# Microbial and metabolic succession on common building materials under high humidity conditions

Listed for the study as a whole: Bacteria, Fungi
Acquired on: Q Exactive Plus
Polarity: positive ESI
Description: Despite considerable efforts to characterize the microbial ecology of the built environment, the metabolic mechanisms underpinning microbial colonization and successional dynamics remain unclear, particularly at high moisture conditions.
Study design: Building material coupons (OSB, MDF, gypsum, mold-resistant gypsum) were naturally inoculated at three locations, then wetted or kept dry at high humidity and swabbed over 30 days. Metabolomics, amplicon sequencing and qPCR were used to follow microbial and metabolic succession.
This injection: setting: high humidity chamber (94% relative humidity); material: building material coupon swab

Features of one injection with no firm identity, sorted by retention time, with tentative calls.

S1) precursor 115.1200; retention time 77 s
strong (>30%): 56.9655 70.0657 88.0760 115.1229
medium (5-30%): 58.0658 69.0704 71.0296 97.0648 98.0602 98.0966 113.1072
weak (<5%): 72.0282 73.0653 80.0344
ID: The ion is C6H15N2+.

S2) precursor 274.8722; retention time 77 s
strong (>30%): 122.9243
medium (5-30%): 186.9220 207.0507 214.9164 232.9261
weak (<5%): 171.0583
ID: Reads as inorganic or metal-containing ion.

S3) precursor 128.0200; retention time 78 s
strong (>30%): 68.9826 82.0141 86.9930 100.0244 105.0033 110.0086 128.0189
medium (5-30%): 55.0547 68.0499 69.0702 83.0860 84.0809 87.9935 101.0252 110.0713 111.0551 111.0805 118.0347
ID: Reads as magnesium adduct ion (MgC3H6NO3+).

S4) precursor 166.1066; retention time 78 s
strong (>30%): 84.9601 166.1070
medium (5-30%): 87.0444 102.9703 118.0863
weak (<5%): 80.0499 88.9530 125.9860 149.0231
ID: Ion formula probably C6H16NO4+. The call may need more than this one scan. Much of the strong signal is not assigned to this ion.

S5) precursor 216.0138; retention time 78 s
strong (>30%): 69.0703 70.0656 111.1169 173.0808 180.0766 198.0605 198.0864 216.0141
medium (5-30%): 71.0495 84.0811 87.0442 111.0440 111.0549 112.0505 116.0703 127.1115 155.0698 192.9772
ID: Unassigned.

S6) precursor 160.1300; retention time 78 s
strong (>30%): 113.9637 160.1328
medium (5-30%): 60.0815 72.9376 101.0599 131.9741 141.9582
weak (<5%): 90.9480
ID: Ion formula probably C8H18NO2+.

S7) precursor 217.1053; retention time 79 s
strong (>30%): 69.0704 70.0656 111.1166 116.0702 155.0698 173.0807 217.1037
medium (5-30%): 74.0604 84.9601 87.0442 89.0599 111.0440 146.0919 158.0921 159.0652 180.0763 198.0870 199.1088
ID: By mass alone: 158.0921 C6H12N3O2+, 146.0919 C5H12N3O2+, 111.1166 C8H15+, 111.0440 C6H7O2+, 89.0599 C4H9O2+, 87.0442 C4H7O2+, 74.0604 C3H8NO+, 70.0656 C4H8N+. Possible markers: 89.0599 (polyethylene glycol unit), 70.0656 (proline immonium).

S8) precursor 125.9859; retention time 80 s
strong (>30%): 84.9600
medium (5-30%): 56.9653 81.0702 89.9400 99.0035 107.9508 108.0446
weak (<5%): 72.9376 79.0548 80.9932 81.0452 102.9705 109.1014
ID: Reads as inorganic or metal-containing ion.

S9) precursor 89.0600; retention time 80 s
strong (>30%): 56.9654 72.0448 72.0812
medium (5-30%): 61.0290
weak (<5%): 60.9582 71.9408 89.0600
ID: Mass differences fit C2H4 to 61.0290. By mass alone: 61.0290 C2H5O2+.

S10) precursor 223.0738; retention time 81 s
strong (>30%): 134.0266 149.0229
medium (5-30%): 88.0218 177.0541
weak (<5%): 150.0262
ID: The ion is C7H15N2O4S+. This scan alone may not settle the call. Much of the strong signal is not assigned to this ion.

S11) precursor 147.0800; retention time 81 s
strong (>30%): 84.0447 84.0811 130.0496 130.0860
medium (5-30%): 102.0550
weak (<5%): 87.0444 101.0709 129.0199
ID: By mass alone: 84.0811 C5H10N+. Possible markers: 84.0811 (lysine or pipecolate immonium).

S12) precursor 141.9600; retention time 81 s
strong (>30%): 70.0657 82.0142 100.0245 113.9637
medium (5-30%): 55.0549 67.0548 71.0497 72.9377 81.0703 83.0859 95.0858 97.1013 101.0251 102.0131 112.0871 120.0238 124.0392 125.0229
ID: No confident match or formula.

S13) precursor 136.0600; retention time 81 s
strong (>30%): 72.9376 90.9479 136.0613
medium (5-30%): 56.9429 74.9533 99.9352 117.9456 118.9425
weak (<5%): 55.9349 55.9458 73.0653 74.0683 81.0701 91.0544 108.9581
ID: Ion formula probably C4H10NO4+.

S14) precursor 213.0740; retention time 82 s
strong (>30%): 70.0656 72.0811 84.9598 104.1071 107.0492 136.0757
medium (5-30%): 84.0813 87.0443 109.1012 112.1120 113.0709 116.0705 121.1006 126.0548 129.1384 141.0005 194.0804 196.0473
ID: [M+K]+ of C6H14N4O2; a weak lead is Arginine, NC(N)=NCCCC(N)C(=O)O or something close to it. Another ion of the same compound would help confirm this.
Peak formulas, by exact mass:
- 196.0473 C6H11KN3O2+ loss of NH3
- 116.0705 C5H10NO2+ loss of CH4KN3
- 113.0709 C5H9N2O+
- 104.1071 C5H14NO+
- 87.0443 C4H7O2+
- 84.0813 C5H10N+
- 72.0811 C4H10N+
- 70.0656 C4H8N+

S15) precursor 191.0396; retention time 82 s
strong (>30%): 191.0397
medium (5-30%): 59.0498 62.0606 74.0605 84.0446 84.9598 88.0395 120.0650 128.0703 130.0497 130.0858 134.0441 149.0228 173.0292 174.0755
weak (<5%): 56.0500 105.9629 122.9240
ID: Mass differences fit H2O to 173.0292. By mass alone: 120.0650 C4H10NO3+, 59.0498 C3H7O+.

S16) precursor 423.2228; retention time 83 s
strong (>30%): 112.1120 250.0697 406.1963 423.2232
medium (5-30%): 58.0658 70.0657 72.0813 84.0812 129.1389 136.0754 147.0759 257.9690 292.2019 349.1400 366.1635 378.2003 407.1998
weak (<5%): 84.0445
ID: [M+H]+ of C20H30N4O6; a weak lead is TMC-52A, NCCCCNCCCNC(=O)C(Cc1ccc(O)cc1)NC(=O)C1OC1C(=O)O or something close to it. Likely class: Carboxylic acids and derivatives.
Peak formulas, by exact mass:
- 423.2232 C20H31N4O6+ (precursor)
- 406.1963 C20H28N3O6+ loss of NH3
- 378.2003 C19H28N3O5+ loss of CH3NO
- 366.1635 C17H24N3O6+ loss of C3H7N
- 349.1400 C17H21N2O6+ loss of C3H10N2
- 292.2019 C16H26N3O2+
- 250.0697 C12H12NO5+
- 147.0759 C5H11N2O3+
- 136.0754 C8H10NO+
- 129.1389 C7H17N2+
- 112.1120 C7H14N+
- 84.0812 C5H10N+
- 72.0813 C4H10N+
- 70.0657 C4H8N+
- 58.0658 C3H8N+
Candidates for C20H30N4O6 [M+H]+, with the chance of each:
- 23% TMC-52B, NCCCNCCCCNC(=O)C(Cc1ccc(O)cc1)NC(=O)C1OC1C(=O)O
- 14% NCCCCN(CCCN)C(=O)C(Cc1ccc(O)cc1)NC(=O)C1OC1C(=O)O
- 8% TMC-52A, NCCCCNCCCNC(=O)C(Cc1ccc(O)cc1)NC(=O)C1OC1C(=O)O
- 55% something else

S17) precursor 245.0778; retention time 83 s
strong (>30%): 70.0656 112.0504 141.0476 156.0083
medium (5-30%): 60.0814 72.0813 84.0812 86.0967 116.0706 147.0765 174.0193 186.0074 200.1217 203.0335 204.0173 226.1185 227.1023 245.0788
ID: By mass alone: 147.0765 C5H11N2O3+, 116.0706 C5H10NO2+, 86.0967 C5H12N+, 84.0812 C5H10N+, 72.0813 C4H10N+, 70.0656 C4H8N+, 60.0814 C3H10N+. Possible markers: 70.0656 (proline immonium).

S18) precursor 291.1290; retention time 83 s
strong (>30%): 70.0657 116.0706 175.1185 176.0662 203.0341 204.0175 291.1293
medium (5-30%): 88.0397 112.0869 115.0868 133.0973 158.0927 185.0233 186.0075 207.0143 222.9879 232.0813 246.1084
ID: Likely Argininosuccinic acid, N=C(NCCCC(N)C(=O)O)NC(CC(=O)O)C(=O)O (C10H18N4O6, [M+H]+). Likely class: Carboxylic acids and derivatives. This scan alone may not settle the call.
Peak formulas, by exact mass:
- 291.1293 C10H19N4O6+ (precursor)
- 246.1084 C9H16N3O5+ loss of CH3NO
- 232.0813 C9H14NO6+ loss of CH5N3
- 176.0662 C5H10N3O4+ (piece *NC(=N)NC(CC(=O)O)C(=O)O)
- 175.1185 C6H15N4O2+ (piece *NC(=N)NCCCC(N)C(=O)O)
- 158.0927 C6H12N3O2+ (piece *C(=N)NCCCC(N)C(=O)O)
- 133.0973 C5H13N2O2+ (piece *NCCCC(N)C(=O)O)
- 116.0706 C5H10NO2+ (piece *CCCC(N)C(=O)O)
- 115.0868 C5H11N2O+
- 112.0869 C5H10N3+
- 88.0397 C3H6NO2+
- 70.0657 C4H8N+
Candidates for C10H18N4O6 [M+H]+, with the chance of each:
- 75% Argininosuccinic acid, N=C(NCCCC(N)C(=O)O)NC(CC(=O)O)C(=O)O
- 7% N=C(N)N(CCCC(N)C(=O)O)C(CC(=O)O)C(=O)O
- 18% something else

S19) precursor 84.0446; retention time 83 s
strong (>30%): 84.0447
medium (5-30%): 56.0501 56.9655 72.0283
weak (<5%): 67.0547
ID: Ion C4H6NO+, likely [M+H]+ of C4H5NO; structure open.
Peak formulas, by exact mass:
- 84.0447 C4H6NO+ (precursor)
- 56.0501 C3H6N+ loss of CO

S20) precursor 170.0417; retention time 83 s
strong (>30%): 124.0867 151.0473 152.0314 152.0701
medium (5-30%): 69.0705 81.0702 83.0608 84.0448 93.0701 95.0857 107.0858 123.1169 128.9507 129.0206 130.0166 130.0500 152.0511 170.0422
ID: Ion formula probably C5H9NNaO4+. Much of the strong signal is not assigned to this ion.

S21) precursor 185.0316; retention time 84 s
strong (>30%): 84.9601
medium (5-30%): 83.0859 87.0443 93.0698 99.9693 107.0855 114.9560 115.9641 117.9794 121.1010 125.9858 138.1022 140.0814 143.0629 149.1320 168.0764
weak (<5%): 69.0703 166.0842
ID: Ion formula probably C5H10KN2O3+. Another ion of the same compound would help confirm this. Much of the strong signal is not assigned to this ion.

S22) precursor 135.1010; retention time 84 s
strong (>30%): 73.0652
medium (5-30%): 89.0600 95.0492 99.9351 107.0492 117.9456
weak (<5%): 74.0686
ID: Likely 2-(2-Ethoxyethoxy)ethanol, CCOCCOCCO (C6H14O3, [M+H]+). This scan alone may not settle the call.
Peak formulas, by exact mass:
- 89.0600 C4H9O2+ loss of C2H6O
- 73.0652 C4H9O+ (piece *CCOCC)
Candidates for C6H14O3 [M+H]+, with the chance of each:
- 74% 2-(2-Ethoxyethoxy)ethanol, CCOCCOCCO
- 26% something else

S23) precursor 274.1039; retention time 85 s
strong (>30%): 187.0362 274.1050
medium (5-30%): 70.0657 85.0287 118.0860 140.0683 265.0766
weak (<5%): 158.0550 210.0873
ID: Ion formula probably C13H17NNaO4+. This scan alone may not settle the call.
Peak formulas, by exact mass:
- 274.1050 C13H17NNaO4+ (precursor)
- 187.0362 C9H8NaO3+ loss of C4H9NO
- 140.0683 C5H11NNaO2+
- 118.0860 C5H12NO2+
- 85.0287 C4H5O2+
- 70.0657 C4H8N+
Candidates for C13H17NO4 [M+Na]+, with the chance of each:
- 12% 2-hydroxy-3-methoxy-5-(morpholin-4-ylmethyl)benzaldehyde, COc1cc(CN2CCOCC2)cc(C=O)c1O
- 88% something else

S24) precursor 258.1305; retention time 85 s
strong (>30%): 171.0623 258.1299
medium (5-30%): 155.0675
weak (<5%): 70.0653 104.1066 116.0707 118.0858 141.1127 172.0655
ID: Ion formula probably C10H21NNaO5+.
Peak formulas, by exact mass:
- 258.1299 C10H21NNaO5+ (precursor)
- 171.0623 C6H12NaO4+ loss of C4H9NO
- 155.0675 C6H12NaO3+
- 116.0707 C5H10NO2+

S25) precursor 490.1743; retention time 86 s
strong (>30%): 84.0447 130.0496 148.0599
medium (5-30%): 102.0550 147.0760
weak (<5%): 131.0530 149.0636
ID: Reads as magnesium adduct ion (MgC17H30N4O11+).
